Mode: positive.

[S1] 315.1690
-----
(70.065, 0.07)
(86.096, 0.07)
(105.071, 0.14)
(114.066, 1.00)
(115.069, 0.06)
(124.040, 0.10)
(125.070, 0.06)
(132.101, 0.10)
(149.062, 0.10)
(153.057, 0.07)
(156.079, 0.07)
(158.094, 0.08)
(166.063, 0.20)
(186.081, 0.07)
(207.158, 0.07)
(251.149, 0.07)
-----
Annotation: Ion C13H23N4O5+, likely [M+H]+ of C13H22N4O5; structure open. Confidence 0.79. RT = 0.6 min.
Annotated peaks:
  251.149 = C12H19N4O2+ (CH2O2 + H2O lost)
  132.101 = C6H14NO2+ (C7H9N3O3 lost)
  125.070 = C6H9N2O+ (C7H14N2O4 lost)
  124.040 = C6H6NO2+ (C7H17N3O3 lost)
  114.066 = C4H8N3O+
  105.071 = C8H9+
  86.096 = C5H12N+
  70.065 = C4H8N+

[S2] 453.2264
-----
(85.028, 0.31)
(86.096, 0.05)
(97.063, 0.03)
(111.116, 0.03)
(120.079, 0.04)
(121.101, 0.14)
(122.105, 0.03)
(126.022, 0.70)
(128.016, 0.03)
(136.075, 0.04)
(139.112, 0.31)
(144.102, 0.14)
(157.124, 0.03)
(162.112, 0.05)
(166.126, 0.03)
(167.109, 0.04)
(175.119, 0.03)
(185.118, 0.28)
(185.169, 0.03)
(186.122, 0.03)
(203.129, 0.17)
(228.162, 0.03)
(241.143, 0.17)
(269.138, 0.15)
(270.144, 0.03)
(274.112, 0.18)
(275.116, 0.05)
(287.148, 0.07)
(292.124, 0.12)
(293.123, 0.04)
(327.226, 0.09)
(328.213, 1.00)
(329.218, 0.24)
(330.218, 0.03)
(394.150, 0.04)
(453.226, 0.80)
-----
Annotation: Ion C19H37N2O8S+, likely [M+H]+ of C19H36N2O8S; structure open. Confidence 0.88. RT = 2.9 min.
Annotated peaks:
  453.226 = precursor
  328.213 = C17H30NO5+ (C2H7NO3S lost)
  327.226 = C17H31N2O4+ (C2H6O4S lost)
  292.124 = C12H22NO5S+ (C7H15NO3 lost)
  274.112 = C12H20NO4S+ (C7H17NO4 lost)
  269.138 = C14H21O5+ (C5H16N2O3S lost)
  241.143 = C13H21O4+
  203.129 = C10H19O4+
  185.118 = C10H17O3+
  162.112 = C7H16NO3+
  144.102 = C7H14NO2+
  139.112 = C9H15O+
  126.022 = C2H8NO3S+
  121.101 = C9H13+
  86.096 = C5H12N+
  85.028 = C4H5O2+
Possible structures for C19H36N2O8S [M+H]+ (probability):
  C[N+](C)(C)CC(CC(=O)[O-])OC(=O)CCCCCCCCC(=O)NCCS(=O)(=O)O (in silico) 21%
  other 79%

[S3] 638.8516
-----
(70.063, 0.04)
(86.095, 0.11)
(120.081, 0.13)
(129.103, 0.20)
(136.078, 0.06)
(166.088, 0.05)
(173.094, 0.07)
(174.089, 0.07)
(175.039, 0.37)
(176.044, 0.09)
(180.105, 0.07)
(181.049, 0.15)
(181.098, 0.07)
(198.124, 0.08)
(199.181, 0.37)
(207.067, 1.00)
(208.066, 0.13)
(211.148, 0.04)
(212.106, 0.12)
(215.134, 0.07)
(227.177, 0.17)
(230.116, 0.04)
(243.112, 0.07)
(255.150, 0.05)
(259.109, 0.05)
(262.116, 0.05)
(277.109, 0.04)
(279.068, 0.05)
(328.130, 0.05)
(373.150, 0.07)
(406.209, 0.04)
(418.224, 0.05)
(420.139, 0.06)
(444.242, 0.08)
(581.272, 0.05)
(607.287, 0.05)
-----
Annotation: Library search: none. Formula: undetermined. Fragments with one fitting formula: 129.103 C6H13N2O+, 120.081 C8H10N+. RT = 3.4 min

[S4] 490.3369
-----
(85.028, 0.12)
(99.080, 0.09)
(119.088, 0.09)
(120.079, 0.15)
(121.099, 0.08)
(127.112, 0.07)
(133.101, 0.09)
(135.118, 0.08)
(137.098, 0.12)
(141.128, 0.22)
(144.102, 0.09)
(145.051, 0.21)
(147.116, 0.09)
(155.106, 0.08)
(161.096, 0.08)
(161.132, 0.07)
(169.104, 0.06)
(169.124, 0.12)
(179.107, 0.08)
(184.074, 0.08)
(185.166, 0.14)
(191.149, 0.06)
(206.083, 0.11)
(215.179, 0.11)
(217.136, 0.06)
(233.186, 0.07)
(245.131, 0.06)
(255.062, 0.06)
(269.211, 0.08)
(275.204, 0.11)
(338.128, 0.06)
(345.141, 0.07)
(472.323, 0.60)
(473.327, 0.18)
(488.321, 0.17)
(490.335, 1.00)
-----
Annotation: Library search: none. Formula: undetermined. Fragments with one fitting formula: 169.124 C10H17O2+. RT = 3.9 min

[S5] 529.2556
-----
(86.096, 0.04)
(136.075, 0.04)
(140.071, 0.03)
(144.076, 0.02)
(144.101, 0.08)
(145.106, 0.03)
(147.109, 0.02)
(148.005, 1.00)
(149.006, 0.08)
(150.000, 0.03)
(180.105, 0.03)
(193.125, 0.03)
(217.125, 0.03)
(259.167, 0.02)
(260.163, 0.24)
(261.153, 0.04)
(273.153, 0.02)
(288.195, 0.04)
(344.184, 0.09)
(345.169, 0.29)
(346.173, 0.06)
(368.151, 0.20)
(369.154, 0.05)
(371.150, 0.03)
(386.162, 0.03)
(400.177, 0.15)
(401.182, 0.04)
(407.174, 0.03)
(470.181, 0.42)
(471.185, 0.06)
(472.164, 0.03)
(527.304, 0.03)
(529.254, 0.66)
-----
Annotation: Best ion formula, uncertain: C23H42N2NaO8S+. Confidence 0.65. RT = 3.9 min.
Annotated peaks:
  529.254 = precursor
  470.181 = C20H33NNaO8S+ (C3H9N lost)
  368.151 = C16H27NNaO5S+ (C7H15NO3 lost)
  261.153 = C13H25O3S+

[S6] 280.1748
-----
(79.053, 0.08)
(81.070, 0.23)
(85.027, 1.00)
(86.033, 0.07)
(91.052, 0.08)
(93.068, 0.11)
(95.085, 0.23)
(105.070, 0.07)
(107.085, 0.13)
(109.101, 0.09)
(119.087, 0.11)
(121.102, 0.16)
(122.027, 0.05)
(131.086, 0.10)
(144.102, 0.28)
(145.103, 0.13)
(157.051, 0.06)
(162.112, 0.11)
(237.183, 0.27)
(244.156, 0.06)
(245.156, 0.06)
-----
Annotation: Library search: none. Tentative formulas, best first: C12H26NO6+ (score 0.16, explains 70%). Fragments with one fitting formula: 131.086 C10H11+, 121.102 C9H13+, 119.087 C9H11+, 95.085 C7H11+, 81.070 C6H9+. RT = 4.0 min

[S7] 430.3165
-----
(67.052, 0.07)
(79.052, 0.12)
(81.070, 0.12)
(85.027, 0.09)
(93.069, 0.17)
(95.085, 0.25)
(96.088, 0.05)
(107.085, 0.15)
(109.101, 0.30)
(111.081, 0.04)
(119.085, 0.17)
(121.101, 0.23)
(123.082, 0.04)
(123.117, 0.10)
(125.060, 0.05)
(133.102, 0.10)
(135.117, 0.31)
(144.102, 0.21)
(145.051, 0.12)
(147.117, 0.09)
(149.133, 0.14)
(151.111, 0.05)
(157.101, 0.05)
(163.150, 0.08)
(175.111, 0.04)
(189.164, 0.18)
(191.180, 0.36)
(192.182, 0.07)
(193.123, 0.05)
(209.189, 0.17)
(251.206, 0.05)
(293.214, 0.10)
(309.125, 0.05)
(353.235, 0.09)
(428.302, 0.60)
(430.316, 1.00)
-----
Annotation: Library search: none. Tentative formulas, best first: C23H44NO6+ (score 0.63, explains 89%). Under C23H44NO6+: fragments: 353.235 C20H33O5+, 209.189 C14H25O+, 193.123 C12H17O2+, 191.180 C14H23+, 189.164 C14H21+, 175.111 C12H15O+, 157.101 C12H13+, 151.111 C10H15O+, 149.133 C11H17+, 147.117 C11H15+, 145.051 C6H9O4+, 144.102 C7H14NO2+, 135.117 C10H15+, 133.102 C10H13+, 125.060 C7H9O2+, 123.117 C9H15+, 123.082 C8H11O+, 121.101 C9H13+, 119.085 C9H11+, 111.081 C7H11O+, 109.101 C8H13+, 107.085 C8H11+, 95.085 C7H11+, 93.069 C7H9+, 81.070 C6H9+. RT = 4.5 min

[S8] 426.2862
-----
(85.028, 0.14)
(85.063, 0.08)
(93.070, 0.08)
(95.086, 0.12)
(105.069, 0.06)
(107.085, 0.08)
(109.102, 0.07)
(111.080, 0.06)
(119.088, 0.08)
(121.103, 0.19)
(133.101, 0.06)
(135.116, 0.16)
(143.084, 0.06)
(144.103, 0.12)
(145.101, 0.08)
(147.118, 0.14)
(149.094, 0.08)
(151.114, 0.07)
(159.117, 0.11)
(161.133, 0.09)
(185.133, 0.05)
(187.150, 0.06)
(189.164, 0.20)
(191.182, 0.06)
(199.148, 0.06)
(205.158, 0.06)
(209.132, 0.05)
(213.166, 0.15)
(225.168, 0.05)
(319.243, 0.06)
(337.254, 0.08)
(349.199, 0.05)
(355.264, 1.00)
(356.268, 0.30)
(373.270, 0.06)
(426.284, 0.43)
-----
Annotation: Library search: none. Formula: undetermined. Fragments with one fitting formula: 161.133 C12H17+, 159.117 C12H15+, 147.118 C11H15+, 145.101 C11H13+, 144.103 C7H14NO2+, 109.102 C8H13+, 95.086 C7H11+, 93.070 C7H9+, 85.028 C4H5O2+. RT = 4.5 min

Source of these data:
Organism or sample type: Acinonyx jubatus
Instrument: maXis
Study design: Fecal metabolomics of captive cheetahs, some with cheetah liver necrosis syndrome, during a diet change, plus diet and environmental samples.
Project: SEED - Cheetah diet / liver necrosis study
